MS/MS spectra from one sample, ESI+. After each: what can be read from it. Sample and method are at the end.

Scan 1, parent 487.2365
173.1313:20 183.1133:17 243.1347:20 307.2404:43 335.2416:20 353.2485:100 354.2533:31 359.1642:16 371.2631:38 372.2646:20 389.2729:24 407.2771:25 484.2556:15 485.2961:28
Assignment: Tentative composition C24H39O8S+. Likely class: Steroids and steroid derivatives. (p = 0.87). RT = 4.4 min.
Peak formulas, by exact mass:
307.2404 C23H31+
353.2485 C21H37O2S+
371.2631 C21H39O3S+
389.2729 C24H37O4+
407.2771 C24H39O5+

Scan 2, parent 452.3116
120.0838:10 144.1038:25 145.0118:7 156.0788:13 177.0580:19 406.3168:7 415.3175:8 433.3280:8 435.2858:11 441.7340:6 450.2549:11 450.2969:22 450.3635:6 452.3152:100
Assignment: Tentative composition C24H42N3O5+. A better scan would help confirm this. RT = 4.4 min

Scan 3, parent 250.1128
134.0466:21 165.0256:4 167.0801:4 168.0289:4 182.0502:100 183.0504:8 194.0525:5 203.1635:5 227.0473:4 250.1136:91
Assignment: [M+H]+ of C11H15N5S; best candidate, uncertain: N-(3-methylbut-2-enyl)-2-methylsulfanyl-7H-purin-6-amine, CSc1nc(NCC=C(C)C)c2[nH]cnc2n1. A better scan would help confirm this. (p = 0.54). RT = 4.4 min.
Candidates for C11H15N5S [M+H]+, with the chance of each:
N-(3-methylbut-2-enyl)-2-methylsulfanyl-7H-purin-6-amine, CSc1nc(NCC=C(C)C)c2[nH]cnc2n1: 0.54
none of these: 0.46
Peak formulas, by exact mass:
134.0466 C5H4N5+
182.0502 C6H8N5S+
250.1136 precursor

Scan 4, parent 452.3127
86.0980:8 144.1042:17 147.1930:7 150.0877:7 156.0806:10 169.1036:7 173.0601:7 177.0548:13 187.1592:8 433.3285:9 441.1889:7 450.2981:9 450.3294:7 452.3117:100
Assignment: Tentative composition C24H42N3O5+. A better scan would help confirm this. RT = 4.4 min

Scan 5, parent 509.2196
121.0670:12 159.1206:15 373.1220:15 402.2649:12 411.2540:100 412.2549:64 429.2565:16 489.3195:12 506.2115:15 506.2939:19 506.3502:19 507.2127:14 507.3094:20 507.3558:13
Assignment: Tentative composition C24H38NaO8S+. RT = 4.4 min

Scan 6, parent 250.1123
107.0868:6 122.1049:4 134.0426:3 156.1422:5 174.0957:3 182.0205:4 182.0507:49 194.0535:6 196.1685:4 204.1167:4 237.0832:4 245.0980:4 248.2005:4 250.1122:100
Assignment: [M+H]+ of C11H15N5S; best candidate, uncertain: N-(3-methylbut-2-enyl)-2-methylsulfanyl-7H-purin-6-amine, CSc1nc(NCC=C(C)C)c2[nH]cnc2n1. A better scan would help confirm this. (p = 0.54). RT = 4.4 min.
Candidates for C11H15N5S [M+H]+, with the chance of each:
N-(3-methylbut-2-enyl)-2-methylsulfanyl-7H-purin-6-amine, CSc1nc(NCC=C(C)C)c2[nH]cnc2n1: 0.54
none of these: 0.46
Peak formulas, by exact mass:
107.0868 C8H11+
182.0507 C6H8N5S+
250.1122 precursor

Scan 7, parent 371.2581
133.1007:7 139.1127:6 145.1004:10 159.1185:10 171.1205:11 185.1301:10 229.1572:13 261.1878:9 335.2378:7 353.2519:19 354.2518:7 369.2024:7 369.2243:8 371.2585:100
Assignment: Ion formula C24H35O3+; adduct and structure open. May be an in-source fragment. RT = 4.5 min

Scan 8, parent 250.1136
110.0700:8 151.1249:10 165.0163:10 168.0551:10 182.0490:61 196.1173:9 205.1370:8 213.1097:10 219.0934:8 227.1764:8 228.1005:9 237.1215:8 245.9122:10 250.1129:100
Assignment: Tentative composition C11H16N5S+. A better scan would help confirm this. RT = 4.5 min

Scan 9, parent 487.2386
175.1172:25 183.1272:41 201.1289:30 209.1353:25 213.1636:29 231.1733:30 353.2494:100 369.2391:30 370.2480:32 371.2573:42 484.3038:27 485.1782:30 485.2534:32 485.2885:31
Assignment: Tentative composition C24H39O8S+. A better scan would help confirm this. Much of the strong signal is not assigned to this ion. RT = 4.5 min

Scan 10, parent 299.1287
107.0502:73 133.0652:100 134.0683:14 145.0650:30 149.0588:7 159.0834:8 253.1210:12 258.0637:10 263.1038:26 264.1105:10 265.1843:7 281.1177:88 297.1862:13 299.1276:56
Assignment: [M+H]+ of C18H18O4, probably Enterolactone, O=C1OCC(Cc2cccc(O)c2)C1Cc1cccc(O)c1. Likely class: Furanoid lignans. (p = 0.85). RT = 4.5 min.
Candidates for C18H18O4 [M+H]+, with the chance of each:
Enterolactone, O=C1OCC(Cc2cccc(O)c2)C1Cc1cccc(O)c1: 0.85
none of these: 0.15
Peak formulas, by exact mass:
107.0502 C7H7O+ (piece *Cc1cccc(O)c1)
133.0652 C9H9O+
145.0650 C10H9O+
149.0588 C9H9O2+
253.1210 C17H17O2+
281.1177 C18H17O3+
299.1276 precursor

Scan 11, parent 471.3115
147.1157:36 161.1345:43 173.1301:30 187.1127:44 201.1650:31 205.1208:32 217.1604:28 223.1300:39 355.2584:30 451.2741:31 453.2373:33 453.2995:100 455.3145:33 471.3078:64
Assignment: Ion formula C29H43O5+; adduct and structure open. RT = 4.5 min

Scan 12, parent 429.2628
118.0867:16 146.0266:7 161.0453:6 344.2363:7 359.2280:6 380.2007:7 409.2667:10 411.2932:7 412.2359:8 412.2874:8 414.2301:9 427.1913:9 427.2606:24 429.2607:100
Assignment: Ion formula C24H38NaO5+; adduct and structure open. Another ion of the same compound would help confirm this. RT = 4.5 min

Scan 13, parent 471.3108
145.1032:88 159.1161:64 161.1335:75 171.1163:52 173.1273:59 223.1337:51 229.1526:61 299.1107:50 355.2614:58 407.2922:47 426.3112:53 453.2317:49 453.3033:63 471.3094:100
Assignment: Tentative composition C29H43O5+. RT = 4.5 min

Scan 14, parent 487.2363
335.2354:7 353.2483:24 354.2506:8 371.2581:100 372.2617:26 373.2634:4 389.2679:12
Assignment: Tentative composition C24H39O8S+. A better scan would help confirm this. RT = 4.6 min

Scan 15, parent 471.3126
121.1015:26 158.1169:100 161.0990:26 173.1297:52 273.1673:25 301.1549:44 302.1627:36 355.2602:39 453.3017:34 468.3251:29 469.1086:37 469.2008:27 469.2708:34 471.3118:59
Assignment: Ion formula C29H43O5+; adduct and structure open. A better scan would help confirm this. RT = 4.6 min

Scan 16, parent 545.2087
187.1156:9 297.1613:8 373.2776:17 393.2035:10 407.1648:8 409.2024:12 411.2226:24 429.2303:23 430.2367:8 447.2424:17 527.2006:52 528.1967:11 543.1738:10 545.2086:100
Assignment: Mass differences fit H2O to 527.2006. Formula candidates: C26H38KN2O6S+ 0.09. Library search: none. RT = 4.6 min

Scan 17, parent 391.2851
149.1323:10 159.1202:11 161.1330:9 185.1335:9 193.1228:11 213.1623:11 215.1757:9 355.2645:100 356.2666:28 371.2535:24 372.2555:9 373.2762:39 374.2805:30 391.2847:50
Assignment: Ion formula C24H39O4+; adduct and structure open. A better scan would help confirm this. (p = 0.98). RT = 4.6 min.
Peak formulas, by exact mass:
149.1323 C11H17+
161.1330 C12H17+
185.1335 C14H17+
193.1228 C12H17O2+
355.2645 C24H35O2+
373.2762 C24H37O3+

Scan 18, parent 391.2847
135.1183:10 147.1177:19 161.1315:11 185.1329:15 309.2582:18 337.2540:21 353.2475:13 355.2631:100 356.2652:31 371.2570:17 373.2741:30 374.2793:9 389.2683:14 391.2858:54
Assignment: [M+H-H2O]+ of C24H40O5; probably cholic acid, CC(CCC(=O)O)C1CCC2C3C(O)CC4CC(O)CCC4(C)C3CC(O)C12C or a near isomer. Likely class: Steroids and steroid derivatives. (p = 0.73). RT = 4.7 min.
Candidates, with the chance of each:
cholic acid, CC(CCC(=O)O)C1CCC2C3C(O)CC4CC(O)CCC4(C)C3CC(O)C12C as [M+H-H2O]+: 0.35
CC(CCC(=O)O)C1CCC2C3CCC4CC(O)CCC4(C)C34OC4CC12C as [M+H]+: 0.04
3beta-Hydroxy-11-oxo-5beta-cholan-24-oic Acid, CC(CCC(=O)O)C1CCC2C3CCC4CC(O)CCC4(C)C3C(=O)CC12C as [M+H]+: 0.04
CC(CCC(=O)O)C1CCC2C3C(O)CC4CC(O)CCC4(C)C3C(O)CC12C as [M+H-H2O]+: 0.04
3alpha,12alpha,15alpha-Trihydroxy-5beta-cholan-24-oic Acid, CC(CCC(=O)O)C1CC(O)C2C3CCC4CC(O)CCC4(C)C3CC(O)C12C as [M+H-H2O]+: 0.04
none of these: 0.49
Peak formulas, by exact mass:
135.1183 C10H15+
147.1177 C11H15+
161.1315 C12H17+
185.1329 C14H17+
309.2582 C23H33+
337.2540 C24H33O+
355.2631 C24H35O2+
373.2741 C24H37O3+
391.2858 precursor

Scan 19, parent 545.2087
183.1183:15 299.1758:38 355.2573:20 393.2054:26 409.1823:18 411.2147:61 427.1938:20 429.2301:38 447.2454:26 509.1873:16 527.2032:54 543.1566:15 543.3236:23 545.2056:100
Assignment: Mass differences fit 2 H2O to 509.1873. No confident formula. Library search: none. RT = 4.7 min

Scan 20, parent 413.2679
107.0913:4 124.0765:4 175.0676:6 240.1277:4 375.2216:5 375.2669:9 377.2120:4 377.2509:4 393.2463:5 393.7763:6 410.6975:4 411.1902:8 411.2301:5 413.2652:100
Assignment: Tentative composition C24H38NaO4+. A better scan would help confirm this. RT = 4.7 min

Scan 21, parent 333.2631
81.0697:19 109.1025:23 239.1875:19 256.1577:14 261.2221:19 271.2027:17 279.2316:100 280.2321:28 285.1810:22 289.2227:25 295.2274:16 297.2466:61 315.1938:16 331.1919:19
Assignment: Tentative composition C18H37O5+. RT = 4.7 min

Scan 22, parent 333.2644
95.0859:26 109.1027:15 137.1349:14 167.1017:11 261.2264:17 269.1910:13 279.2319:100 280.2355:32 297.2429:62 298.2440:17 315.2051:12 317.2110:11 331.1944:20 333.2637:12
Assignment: Tentative composition C18H37O5+. (p = 0.69). RT = 4.7 min.
Peak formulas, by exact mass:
95.0859 C7H11+
109.1027 C8H13+
279.2319 C18H31O2+
297.2429 C18H33O3+
333.2637 precursor

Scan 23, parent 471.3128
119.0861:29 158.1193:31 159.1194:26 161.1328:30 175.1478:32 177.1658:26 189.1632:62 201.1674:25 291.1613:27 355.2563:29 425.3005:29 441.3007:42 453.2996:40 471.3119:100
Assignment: Tentative composition C29H43O5+. A better scan would help confirm this. RT = 4.8 min

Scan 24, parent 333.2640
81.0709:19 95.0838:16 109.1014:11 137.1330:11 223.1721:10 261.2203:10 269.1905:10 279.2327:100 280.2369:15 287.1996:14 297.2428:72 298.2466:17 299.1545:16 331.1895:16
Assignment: Ion C18H37O5+, likely [M+H]+ of C18H36O5; structure open. Likely class: Fatty Acyls. (p = 0.83). RT = 4.8 min.
Peak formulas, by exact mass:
81.0709 C6H9+
109.1014 C8H13+
137.1330 C10H17+
261.2203 C18H29O+
279.2327 C18H31O2+
297.2428 C18H33O3+

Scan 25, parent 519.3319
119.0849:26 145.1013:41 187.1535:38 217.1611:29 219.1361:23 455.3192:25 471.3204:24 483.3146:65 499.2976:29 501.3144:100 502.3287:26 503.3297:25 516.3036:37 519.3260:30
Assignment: Tentative composition C30H47O7+. RT = 4.8 min

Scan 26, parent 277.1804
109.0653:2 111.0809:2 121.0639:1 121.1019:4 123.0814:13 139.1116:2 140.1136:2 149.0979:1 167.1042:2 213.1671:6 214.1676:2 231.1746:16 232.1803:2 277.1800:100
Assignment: [M+H]+ of C17H24O3; best candidate, uncertain: 13-Keto-8(14)-Podocarpen-18-oic acid, CC1(C(=O)O)CCCC2(C)C3CCC(=O)C=C3CCC12. (p = 0.59). RT = 4.9 min.
Candidates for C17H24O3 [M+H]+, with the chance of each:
13-Keto-8(14)-Podocarpen-18-oic acid, CC1(C(=O)O)CCCC2(C)C3CCC(=O)C=C3CCC12: 0.59
CC1(C(=O)O)CCC2C(CCC3=CC(=O)CCC32C)C1: 0.04
CC(C)=C1CC(C)(C(=O)O)C23CCCC12CC(=O)CC3: 0.03
none of these: 0.34
Peak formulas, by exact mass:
109.0653 C7H9O+
111.0809 C7H11O+
121.0639 C8H9O+
121.1019 C9H13+
123.0814 C8H11O+
139.1116 C9H15O+
231.1746 C16H23O+
277.1800 precursor

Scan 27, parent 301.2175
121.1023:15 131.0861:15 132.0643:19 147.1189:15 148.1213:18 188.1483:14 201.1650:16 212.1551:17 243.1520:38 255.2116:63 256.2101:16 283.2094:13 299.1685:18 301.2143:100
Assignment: Mass differences fit CH2O2 to 255.2116. Fragments with one fitting formula: 131.0861 C10H11+, 121.1023 C9H13+. No confident formula. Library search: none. RT = 4.9 min

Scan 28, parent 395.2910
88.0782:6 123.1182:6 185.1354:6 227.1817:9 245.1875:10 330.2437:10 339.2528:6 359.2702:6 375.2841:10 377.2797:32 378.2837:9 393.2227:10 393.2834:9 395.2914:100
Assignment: Tentative composition C22H39N2O4+. A better scan would help confirm this. RT = 4.9 min

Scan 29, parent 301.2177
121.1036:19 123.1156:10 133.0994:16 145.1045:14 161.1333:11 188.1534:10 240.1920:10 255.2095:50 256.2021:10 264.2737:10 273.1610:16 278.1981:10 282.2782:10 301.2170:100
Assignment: Tentative composition C20H29O2+. RT = 4.9 min

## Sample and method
Organism: Mus musculus
Mass spectrometer: maXis
Preparation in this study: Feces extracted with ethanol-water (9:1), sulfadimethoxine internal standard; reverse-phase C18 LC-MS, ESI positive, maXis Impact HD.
This injection: genotype: Cd8a knockout; strain: FVB; health: FVB, CD8ko; antibiotics: none; material: feces; method: reverse phase C18, ESI positive, maXis Impact HD; time: 2-4 months; extract: ethanol-water (9:1); treatment: normal chow diet
Data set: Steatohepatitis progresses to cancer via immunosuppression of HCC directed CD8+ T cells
